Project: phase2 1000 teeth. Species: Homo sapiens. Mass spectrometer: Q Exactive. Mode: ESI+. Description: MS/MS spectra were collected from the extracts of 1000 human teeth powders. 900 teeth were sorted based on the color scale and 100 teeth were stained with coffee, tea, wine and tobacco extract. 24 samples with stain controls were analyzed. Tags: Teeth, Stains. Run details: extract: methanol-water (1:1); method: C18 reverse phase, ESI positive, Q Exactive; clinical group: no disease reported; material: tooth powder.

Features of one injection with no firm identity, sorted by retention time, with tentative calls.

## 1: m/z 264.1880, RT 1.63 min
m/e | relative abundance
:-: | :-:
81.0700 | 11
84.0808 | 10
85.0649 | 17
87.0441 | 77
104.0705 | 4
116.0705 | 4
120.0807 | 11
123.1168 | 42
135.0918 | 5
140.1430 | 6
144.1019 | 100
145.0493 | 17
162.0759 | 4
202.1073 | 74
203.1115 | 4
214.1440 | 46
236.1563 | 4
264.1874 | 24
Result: No confident formula. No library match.

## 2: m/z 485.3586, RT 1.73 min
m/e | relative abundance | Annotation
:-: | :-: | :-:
81.0701 | 3 | 
84.0809 | 7 | C5H10N+ tetrahydropyridinium (piperidine type)
102.0914 | 100 | C5H12NO+
123.1168 | 9 | C9H15+
128.1069 | 6 | C7H14NO+
140.1433 | 4 | 
146.1175 | 3 | 
184.1696 | 17 | C11H22NO+
302.1957 | 14 | C15H28NO5+ (loss of C11H21NO)
385.2682 | 3 | 
485.3585 | 81 | precursor
Result: [M+H]+ of C26H48N2O6, probably CC1(C)CC(OC(=O)CCC(=O)OC2CC(C)(C)N(CCO)C(C)(C)C2)CC(C)(C)N1CCO. (p = 0.71).
Candidates for C26H48N2O6 [M+H]+, with the chance of each: CC1(C)CC(OC(=O)CCC(=O)OC2CC(C)(C)N(CCO)C(C)(C)C2)CC(C)(C)N1CCO 71%; CCON1C(C)(C)CC(OC(=O)CCC(=O)OC2CC(C)(C)N(OCC)C(C)(C)C2)CC1(C)C 4%; not listed 25%

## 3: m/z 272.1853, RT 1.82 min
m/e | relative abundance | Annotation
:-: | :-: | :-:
81.0700 | 15 | C6H9+ (loss of C8H17NO4)
84.0809 | 14 | C5H10N+ (loss of C9H16O4)
102.0914 | 20 | C5H12NO+ (loss of C9H14O3)
103.0389 | 4 | C4H7O3+ (loss of C10H19NO)
115.0393 | 9 | C5H7O3+ (loss of C9H19NO)
115.0751 | 2 | 
116.1070 | 13 | C6H14NO+ (loss of C8H12O3)
123.1168 | 52 | C9H15+ (loss of C5H11NO4)
140.1431 | 8 | C9H18N+ (loss of C5H8O4)
145.0493 | 4 | C6H9O4+ (loss of C8H17N)
146.1173 | 4 | C7H16NO2+ (loss of C7H10O2)
160.0970 | 16 | C7H14NO3+ (loss of C7H12O)
172.1334 | 4 | C9H18NO2+ (loss of C5H8O2)
202.1079 | 6 | C9H16NO4+ (loss of C5H10)
222.1592 | 4 | 
231.0898 | 4 | 
246.1335 | 5 | 
272.1849 | 100 | precursor
Result: C14H26NO4+; most likely C14H25NO4 as [M+H]+. No structure assigned. (p = 0.86).
Candidates for C14H25NO4 [M+H]+, with the chance of each: CC1(C)CC(OC(=O)CCCC(=O)O)CC(C)(C)N1 34%; COC(=O)CCC(=O)OC1CC(C)(C)NC(C)(C)C1 12%; not listed 54%

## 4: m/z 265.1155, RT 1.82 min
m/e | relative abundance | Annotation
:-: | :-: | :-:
81.0701 | 6 | C6H9+ (loss of C5H9N2NaO4)
84.0809 | 3 | C5H10N+ (loss of C6H8NNaO4)
87.0442 | 1 | C4H7O2+ (loss of C7H11N2NaO2)
95.0854 | 1 | C7H11+ (loss of C4H7N2NaO4)
102.0913 | 28 | C5H12NO+ (loss of C6H6NNaO3)
103.0946 | 1 | 
106.0863 | 2 | C4H12NO2+ (loss of C7H6NNaO2)
123.1168 | 13 | C9H15+ (loss of C2H3N2NaO4)
128.1069 | 1 | C7H14NO+ (loss of C4H4NNaO3)
144.1020 | 2 | C7H14NO2+ (loss of C4H4NNaO2)
145.0496 | 3 | C6H9O4+ (loss of C5H9N2Na)
146.1175 | 10 | C7H16NO2+ (loss of C4H2NNaO2)
150.0912 | 1 | C9H12NO+ (loss of C2H6NNaO3)
152.0318 | 21 | C5H7NNaO3+ (loss of C6H11NO)
202.1068 | 1 | C9H16NO4+ (loss of C2H2NNa)
215.1513 | 2 | 
246.1349 | 2 | 
265.1156 | 100 | precursor
Result: C11H18N2NaO4+; most likely C11H18N2O4 as [M+Na]+. No structure assigned. (p = 0.77).
Candidates for C11H18N2O4 [M+Na]+, with the chance of each: Pyroglutamylleucine, CC(C)CC(NC(=O)C1CCC(=O)N1)C(=O)O 10%; CC(C)CC1NC(=O)C(CCC(=O)O)NC1=O 7%; PyroglutamylIsoleucine, CCC(C)C(NC(=O)C1CCC(=O)N1)C(=O)O 5%; not listed 78%

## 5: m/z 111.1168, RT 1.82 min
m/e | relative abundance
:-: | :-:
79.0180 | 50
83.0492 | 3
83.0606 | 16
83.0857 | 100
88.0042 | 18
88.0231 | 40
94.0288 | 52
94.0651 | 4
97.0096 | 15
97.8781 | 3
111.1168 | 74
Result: Composition C8H15+; not identified further. A better scan would help confirm this.

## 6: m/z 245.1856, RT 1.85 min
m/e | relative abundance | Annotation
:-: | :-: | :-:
84.0445 | 34 | C4H6NO+ (loss of C8H19NO2)
85.0478 | 14 | 
86.0482 | 5 | 
86.0965 | 100 | C5H12N+ (loss of C7H13NO3)
87.0997 | 20 | 
88.1032 | 5 | 
132.1018 | 18 | C6H14NO2+ (loss of C6H11NO)
133.1053 | 10 | 
134.1067 | 13 | 
197.1281 | 9 | C10H17N2O2+ (loss of C2H8O)
198.1312 | 3 | 
199.1339 | 21 | C11H19O3+ (loss of CH6N2)
Result: [M+H]+ of C12H24N2O3; probably Leucylleucine, CC(C)CC(N)C(=O)NC(CC(C)C)C(=O)O or a near isomer. Class: Carboxylic acids and derivatives. (p = 0.82).
Candidates for C12H24N2O3 [M+H]+, with the chance of each: Leucylleucine, CC(C)CC(N)C(=O)NC(CC(C)C)C(=O)O 23%; H-Leu-Ile-OH, CCC(C)C(NC(=O)C(N)CC(C)C)C(=O)O 11%; H-Ile-Leu-OH, CCC(C)C(N)C(=O)NC(CC(C)C)C(=O)O 6%; Isoleucylisoleucine, CCC(C)C(N)C(=O)NC(C(=O)O)C(C)CC 3%; not listed 57%

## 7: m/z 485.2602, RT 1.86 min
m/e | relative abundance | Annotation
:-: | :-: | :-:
84.0444 | 37 | C4H6NO+
86.0964 | 63 | C5H12N+
102.0913 | 30 | C5H12NO+
129.0657 | 7 | C5H9N2O2+
132.1018 | 75 | C6H14NO2+
141.0657 | 7 | C6H9N2O2+
184.1695 | 5 | C11H22NO+
197.1283 | 96 | C10H17N2O2+
225.1232 | 9 | C11H17N2O3+
243.1337 | 100 | C11H19N2O4+
302.1959 | 3 | 
Result: Tentative composition C22H37N4O8+. (p = 0.90)

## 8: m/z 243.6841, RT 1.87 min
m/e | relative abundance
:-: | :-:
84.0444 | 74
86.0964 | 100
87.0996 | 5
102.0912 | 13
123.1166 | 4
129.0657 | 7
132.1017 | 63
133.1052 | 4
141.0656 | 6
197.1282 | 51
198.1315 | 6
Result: No confident formula. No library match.
